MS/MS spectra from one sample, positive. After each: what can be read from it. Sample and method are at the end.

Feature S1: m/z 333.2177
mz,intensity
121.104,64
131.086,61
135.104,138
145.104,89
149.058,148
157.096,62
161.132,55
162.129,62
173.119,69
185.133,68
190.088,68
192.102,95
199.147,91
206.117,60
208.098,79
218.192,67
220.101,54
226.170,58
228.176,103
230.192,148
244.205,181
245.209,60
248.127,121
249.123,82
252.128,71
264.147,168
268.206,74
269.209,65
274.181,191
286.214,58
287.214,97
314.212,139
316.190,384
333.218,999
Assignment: Ion formula probably C19H29N2O3+. RT 269 s.

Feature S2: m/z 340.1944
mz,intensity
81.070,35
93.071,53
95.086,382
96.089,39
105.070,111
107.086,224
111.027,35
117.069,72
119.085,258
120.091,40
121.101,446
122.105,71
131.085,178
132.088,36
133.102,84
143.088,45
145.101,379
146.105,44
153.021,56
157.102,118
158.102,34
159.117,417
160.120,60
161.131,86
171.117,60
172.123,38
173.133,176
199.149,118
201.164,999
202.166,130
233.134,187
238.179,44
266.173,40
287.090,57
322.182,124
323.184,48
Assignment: C18H30NO3S+; most likely C18H29NO3S as [M+H]+. No structure assigned. RT 271 s.
Peak formulas, by exact mass: 93.071 C7H9+; 95.086 C7H11+; 105.070 C8H9+; 107.086 C8H11+; 117.069 C9H9+; 119.085 C9H11+; 121.101 C9H13+; 131.085 C10H11+; 133.102 C10H13+; 143.088 C8H15S+; 145.101 C11H13+; 159.117 C12H15+; 171.117 C13H15+; 173.133 C13H17+; 201.164 C15H21+; 322.182 C18H28NO2S+ loss of H2O

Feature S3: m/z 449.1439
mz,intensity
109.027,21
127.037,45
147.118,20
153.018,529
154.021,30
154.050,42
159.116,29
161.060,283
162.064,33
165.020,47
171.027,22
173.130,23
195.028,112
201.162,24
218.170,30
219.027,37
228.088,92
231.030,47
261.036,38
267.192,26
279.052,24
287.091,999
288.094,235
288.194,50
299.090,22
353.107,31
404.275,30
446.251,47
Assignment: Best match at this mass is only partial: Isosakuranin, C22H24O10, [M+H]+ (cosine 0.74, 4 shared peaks). Formula: undetermined. Neutral losses: C6H10O5 to 287.091. RT 277 s.

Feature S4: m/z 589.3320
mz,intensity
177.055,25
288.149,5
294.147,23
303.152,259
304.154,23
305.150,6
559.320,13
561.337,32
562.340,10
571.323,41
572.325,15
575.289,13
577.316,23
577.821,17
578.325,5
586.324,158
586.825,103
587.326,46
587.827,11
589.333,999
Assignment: Ion formula probably C27H46N6NaO7+. RT 284 s.
Peak formulas, by exact mass: 177.055 C10H9O3+; 303.152 C11H24N2NaO6+; 559.320 C26H44N6NaO6+ loss of CH2O; 561.337 C26H46N6NaO6+ loss of CO; 571.323 C27H44N6NaO6+ loss of H2O

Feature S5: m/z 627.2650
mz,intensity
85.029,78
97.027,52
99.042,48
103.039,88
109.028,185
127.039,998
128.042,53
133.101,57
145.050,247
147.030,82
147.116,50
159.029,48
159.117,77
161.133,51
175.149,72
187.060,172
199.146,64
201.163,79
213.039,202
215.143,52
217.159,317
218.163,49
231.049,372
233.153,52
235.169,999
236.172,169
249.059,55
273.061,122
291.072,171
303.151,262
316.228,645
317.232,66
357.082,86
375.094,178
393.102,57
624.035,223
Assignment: C30H43O14+; most likely C30H42O14 as [M+H]+. No structure assigned. RT 284 s.
Peak formulas, by exact mass: 85.029 C4H5O2+; 103.039 C4H7O3+; 109.028 C6H5O2+; 127.039 C6H7O3+; 133.101 C10H13+; 145.050 C6H9O4+; 147.030 C5H7O5+; 147.116 C11H15+; 159.029 C6H7O5+; 159.117 C12H15+; 161.133 C12H17+; 187.060 C8H11O5+; 201.163 C15H21+; 213.039 C9H9O6+; 215.143 C15H19O+; 217.159 C15H21O+; 231.049 C9H11O7+; 233.153 C15H21O2+; 235.169 C15H23O2+; 249.059 C9H13O8+; 273.061 C11H13O8+; 291.072 C11H15O9+; 357.082 C15H17O10+; 393.102 C15H21O12+

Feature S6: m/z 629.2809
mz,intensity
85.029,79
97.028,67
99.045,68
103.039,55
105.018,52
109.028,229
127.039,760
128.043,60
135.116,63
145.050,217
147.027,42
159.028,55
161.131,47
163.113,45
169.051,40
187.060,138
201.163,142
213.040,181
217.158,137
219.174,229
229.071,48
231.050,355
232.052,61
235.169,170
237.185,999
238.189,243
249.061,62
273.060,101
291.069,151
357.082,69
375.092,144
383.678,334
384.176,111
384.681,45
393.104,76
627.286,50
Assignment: C30H45O14+; most likely C30H44O14 as [M+H]+. No structure assigned. RT 290 s.
Peak formulas, by exact mass: 85.029 C4H5O2+; 97.028 C5H5O2+; 99.045 C5H7O2+; 103.039 C4H7O3+; 105.018 C3H5O4+; 109.028 C6H5O2+; 127.039 C6H7O3+; 145.050 C6H9O4+; 159.028 C6H7O5+; 161.131 C12H17+; 163.113 C11H15O+; 187.060 C8H11O5+; 201.163 C15H21+; 213.040 C9H9O6+; 217.158 C15H21O+; 219.174 C15H23O+; 229.071 C10H13O6+; 231.050 C9H11O7+; 235.169 C15H23O2+; 237.185 C15H25O2+; 249.061 C9H13O8+; 273.060 C11H13O8+; 357.082 C15H17O10+; 375.092 C15H19O11+; 393.104 C15H21O12+

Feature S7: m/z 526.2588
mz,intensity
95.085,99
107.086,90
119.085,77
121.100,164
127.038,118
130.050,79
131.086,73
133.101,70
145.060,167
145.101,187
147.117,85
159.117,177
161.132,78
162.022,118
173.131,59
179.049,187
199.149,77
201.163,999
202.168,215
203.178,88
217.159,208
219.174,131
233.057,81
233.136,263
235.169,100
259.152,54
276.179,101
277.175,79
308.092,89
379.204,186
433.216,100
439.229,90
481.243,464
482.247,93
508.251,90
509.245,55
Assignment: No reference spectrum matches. Formula: undetermined. Fragments with one fitting formula: 161.132 C12H17+, 159.117 C12H15+, 147.117 C11H15+, 145.101 C11H13+, 145.060 C5H9N2O3+, 133.101 C10H13+, 130.050 C5H8NO3+, 119.085 C9H11+, 95.085 C7H11+. RT 296 s.

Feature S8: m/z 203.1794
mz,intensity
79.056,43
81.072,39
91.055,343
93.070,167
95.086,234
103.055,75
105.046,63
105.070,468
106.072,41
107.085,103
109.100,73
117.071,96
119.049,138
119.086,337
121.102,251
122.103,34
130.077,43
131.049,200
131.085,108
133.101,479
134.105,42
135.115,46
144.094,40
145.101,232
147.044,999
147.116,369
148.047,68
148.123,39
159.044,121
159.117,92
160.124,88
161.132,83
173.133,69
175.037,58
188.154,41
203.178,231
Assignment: The ion is C15H23+. RT 303 s.
Peak formulas, by exact mass: 91.055 C7H7+; 93.070 C7H9+; 95.086 C7H11+; 105.070 C8H9+ loss of C7H14; 107.085 C8H11+ loss of C7H12; 109.100 C8H13+ loss of C7H10; 117.071 C9H9+ loss of C6H14; 119.086 C9H11+ loss of C6H12; 121.102 C9H13+ loss of C6H10; 131.085 C10H11+ loss of C5H12; 133.101 C10H13+ loss of C5H10; 145.101 C11H13+ loss of C4H10; 147.116 C11H15+ loss of C4H8; 159.117 C12H15+ loss of C3H8; 161.132 C12H17+ loss of C3H6; 173.133 C13H17+ loss of C2H6; 203.178 C15H23+ precursor

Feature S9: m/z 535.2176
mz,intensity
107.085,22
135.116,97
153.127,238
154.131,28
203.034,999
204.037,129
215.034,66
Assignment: Tentatively CC(=CCOc1c2ccoc2cc2oc(=O)ccc12)CCC(OC1OC(CO)C(O)C(O)C1O)C(C)(C)O or a related isomer (C27H34O11, [M+H]+). RT 304 s.
Peak formulas, by exact mass: 135.116 C10H15+; 153.127 C10H17O+; 203.034 C11H7O4+; 215.034 C12H7O4+
Candidates for C27H34O11 [M+H]+, with the chance of each: CC(=CCOc1c2ccoc2cc2oc(=O)ccc12)CCC(OCC1OC(O)C(O)C(O)C1O)C(C)(C)O: 0.24; CC(=CCOc1c2ccoc2cc2oc(=O)ccc12)CCC(OC1OC(CO)C(O)C(O)C1O)C(C)(C)O: 0.12; CC(=CCOc1c2ccoc2cc2oc(=O)ccc12)CCC(O)C(C)(C)OC1OC(CO)C(O)C(O)C1O (in silico): 0.03; other: 0.61

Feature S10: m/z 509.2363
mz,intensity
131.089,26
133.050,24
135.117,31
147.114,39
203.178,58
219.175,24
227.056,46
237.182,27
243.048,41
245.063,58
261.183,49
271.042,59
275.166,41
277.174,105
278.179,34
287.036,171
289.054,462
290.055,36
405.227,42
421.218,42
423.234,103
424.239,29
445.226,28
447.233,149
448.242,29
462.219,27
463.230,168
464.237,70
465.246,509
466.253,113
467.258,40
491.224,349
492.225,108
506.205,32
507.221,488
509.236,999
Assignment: C24H38NaO10+; most likely C24H38O10 as [M+Na]+. No structure assigned. RT 306 s.

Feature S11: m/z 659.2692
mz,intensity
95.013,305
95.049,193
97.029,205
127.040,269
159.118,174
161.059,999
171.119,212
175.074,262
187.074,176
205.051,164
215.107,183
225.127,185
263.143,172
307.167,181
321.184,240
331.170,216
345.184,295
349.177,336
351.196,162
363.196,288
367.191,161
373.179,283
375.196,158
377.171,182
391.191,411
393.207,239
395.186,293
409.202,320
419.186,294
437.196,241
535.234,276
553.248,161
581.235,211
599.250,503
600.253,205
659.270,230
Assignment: C34H43O13+; most likely C34H42O13 as [M+H]+. No structure assigned. RT 308 s.
Peak formulas, by exact mass: 95.013 C5H3O2+; 95.049 C6H7O+; 97.029 C5H5O2+; 127.040 C6H7O3+; 161.059 C10H9O2+; 215.107 C14H15O2+; 225.127 C16H17O+; 263.143 C19H19O+; 331.170 C23H23O2+; 345.184 C24H25O2+; 351.196 C23H27O3+; 363.196 C24H27O3+; 367.191 C23H27O4+; 373.179 C25H25O3+; 375.196 C25H27O3+; 391.191 C25H27O4+; 393.207 C25H29O4+; 395.186 C24H27O5+; 419.186 C26H27O5+; 437.196 C26H29O6+; 535.234 C31H35O8+; 599.250 C32H39O11+ loss of C2H4O2; 659.270 C34H43O13+ precursor

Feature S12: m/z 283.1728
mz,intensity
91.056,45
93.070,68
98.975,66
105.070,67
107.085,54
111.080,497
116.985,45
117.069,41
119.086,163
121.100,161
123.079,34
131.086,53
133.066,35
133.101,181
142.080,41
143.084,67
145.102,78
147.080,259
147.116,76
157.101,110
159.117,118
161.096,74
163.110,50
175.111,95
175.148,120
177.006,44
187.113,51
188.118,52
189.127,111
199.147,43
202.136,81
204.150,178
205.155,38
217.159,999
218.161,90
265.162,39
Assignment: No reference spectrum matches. Candidate ion formulas, none certain: C16H27O2S+ 0.85. If C16H27O2S+: fragment formulas: 217.159 C15H21O+, 199.147 C15H19+, 189.127 C13H17O+, 187.113 C13H15O+, 175.148 C13H19+, 175.111 C12H15O+, 161.096 C11H13O+, 159.117 C12H15+, 147.116 C11H15+, 147.080 C10H11O+, 145.102 C11H13+, 133.101 C10H13+, 131.086 C10H11+, 121.100 C9H13+, 119.086 C9H11+, 117.069 C9H9+, 111.080 C7H11O+, 107.085 C8H11+, 105.070 C8H9+, 93.070 C7H9+. RT 317 s.

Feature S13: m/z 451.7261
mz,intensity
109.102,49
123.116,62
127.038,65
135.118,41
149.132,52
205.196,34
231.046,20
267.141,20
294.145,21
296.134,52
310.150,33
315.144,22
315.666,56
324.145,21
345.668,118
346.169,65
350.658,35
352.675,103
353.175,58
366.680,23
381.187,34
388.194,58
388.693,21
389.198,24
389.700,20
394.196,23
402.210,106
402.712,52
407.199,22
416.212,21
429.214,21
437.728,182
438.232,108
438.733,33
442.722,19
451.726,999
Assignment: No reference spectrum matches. Formula: undetermined. Fragments with one fitting formula: 149.132 C11H17+, 127.038 C6H7O3+, 123.116 C9H15+. RT 319 s.

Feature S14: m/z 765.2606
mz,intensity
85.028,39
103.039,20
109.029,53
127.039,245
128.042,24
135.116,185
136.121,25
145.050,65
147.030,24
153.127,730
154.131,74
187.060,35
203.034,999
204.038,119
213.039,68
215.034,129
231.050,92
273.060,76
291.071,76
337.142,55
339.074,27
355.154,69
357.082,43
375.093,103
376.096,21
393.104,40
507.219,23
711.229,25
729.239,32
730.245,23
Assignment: Ion formula probably C36H45O18+. RT 321 s.
Peak formulas, by exact mass: 109.029 C6H5O2+; 127.039 C6H7O3+; 135.116 C10H15+; 145.050 C6H9O4+; 153.127 C10H17O+; 203.034 C11H7O4+; 213.039 C9H9O6+; 215.034 C12H7O4+; 231.050 C9H11O7+; 273.060 C11H13O8+; 291.071 C11H15O9+; 337.142 C21H21O4+; 355.154 C21H23O5+; 357.082 C15H17O10+; 375.093 C15H19O11+; 393.104 C15H21O12+

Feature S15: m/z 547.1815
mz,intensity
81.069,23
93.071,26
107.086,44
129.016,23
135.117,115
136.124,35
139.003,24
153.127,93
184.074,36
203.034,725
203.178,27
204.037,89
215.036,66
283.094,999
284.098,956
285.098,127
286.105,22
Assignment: Ion formula probably C27H31O12+. RT 321 s.

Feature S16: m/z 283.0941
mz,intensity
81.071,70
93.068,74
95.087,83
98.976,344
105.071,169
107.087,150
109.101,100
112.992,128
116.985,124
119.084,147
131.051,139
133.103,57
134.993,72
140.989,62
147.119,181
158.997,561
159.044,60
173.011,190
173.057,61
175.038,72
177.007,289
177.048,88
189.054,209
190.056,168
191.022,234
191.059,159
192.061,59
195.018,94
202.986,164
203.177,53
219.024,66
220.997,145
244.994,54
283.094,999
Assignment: The ion is C15H16NaO4+. This scan alone may not settle the call. Much of the strong signal is not assigned to this ion. RT 322 s.

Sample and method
Source given for the study: food metagenome
Acquired on: maXis
This injection: extract: ethanol; method: dilution 1x; treatment: raw; material: polluted orange inner piece (proximal to pollution on outer skin)
Project: GFOP - Food - Plate16 fruit/veg
Tags: Global FoodOmics, GFOP, food, fruit, vegetable, metabolome
Repository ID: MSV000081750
